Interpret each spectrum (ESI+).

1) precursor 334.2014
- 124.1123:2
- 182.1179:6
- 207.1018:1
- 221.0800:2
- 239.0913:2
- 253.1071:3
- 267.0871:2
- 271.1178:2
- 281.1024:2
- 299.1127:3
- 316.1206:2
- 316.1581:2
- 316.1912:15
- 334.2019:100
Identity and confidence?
C19H28NO4+; most likely C19H27NO4 as [M+H]+. No structure assigned. Confidence 0.79. RT 242 s.
Fragment ions: 124.1123: C8H14N+ | 182.1179: C10H16NO2+ | 207.1018: C12H15O3+ | 316.1912: C19H26NO3+ (loss of H2O) | 334.2019: C19H28NO4+ (precursor)

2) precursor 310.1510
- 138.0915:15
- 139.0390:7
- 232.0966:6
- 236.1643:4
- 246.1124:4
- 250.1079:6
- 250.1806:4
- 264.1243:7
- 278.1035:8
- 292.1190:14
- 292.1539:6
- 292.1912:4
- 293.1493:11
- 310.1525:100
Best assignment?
Reads as calcium adduct ion (CaC15H28NOS+). Confidence 0.50. RT 243 s.

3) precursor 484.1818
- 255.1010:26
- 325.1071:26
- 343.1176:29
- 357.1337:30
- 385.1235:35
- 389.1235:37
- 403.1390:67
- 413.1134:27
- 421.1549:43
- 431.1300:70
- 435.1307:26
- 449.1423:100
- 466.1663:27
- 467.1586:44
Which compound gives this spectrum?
Ion formula C22H30NO11+; adduct and structure open. Confidence 0.91. RT 245 s.
Fragment ions: 325.1071: C19H17O5+ | 343.1176: C19H19O6+ | 357.1337: C20H21O6+ | 389.1235: C20H21O8+ (loss of C2H9NO3) | 403.1390: C21H23O8+ (loss of CH7NO3) | 435.1307: C21H23O10+ (loss of CH7NO)

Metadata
Source given for the study: environmental samples
Acquired on: Q Exactive
Preparation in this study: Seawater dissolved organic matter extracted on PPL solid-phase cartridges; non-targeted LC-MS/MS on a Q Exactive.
Extract: PPL solid-phase extraction
Material: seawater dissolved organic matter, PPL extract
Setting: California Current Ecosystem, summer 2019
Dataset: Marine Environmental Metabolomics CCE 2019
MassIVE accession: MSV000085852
